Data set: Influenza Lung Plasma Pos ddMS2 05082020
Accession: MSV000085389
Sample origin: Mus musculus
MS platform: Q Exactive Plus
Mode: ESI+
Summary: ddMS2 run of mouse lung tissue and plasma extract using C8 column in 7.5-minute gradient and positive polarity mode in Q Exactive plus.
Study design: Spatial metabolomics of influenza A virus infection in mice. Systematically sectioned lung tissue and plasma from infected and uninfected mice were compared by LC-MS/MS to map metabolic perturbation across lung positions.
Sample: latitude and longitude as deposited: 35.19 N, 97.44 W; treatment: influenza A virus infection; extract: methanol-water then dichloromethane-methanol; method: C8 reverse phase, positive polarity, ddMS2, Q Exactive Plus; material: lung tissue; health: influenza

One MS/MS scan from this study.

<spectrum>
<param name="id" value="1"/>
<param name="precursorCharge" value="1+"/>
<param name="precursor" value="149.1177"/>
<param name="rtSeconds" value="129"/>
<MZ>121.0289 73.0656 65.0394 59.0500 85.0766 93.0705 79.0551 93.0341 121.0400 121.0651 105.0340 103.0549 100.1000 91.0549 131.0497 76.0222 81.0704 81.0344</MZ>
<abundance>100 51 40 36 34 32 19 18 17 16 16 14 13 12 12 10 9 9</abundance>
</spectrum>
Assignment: Likely formula C7H16O3 ([M+H]+, ion C7H17O3+).
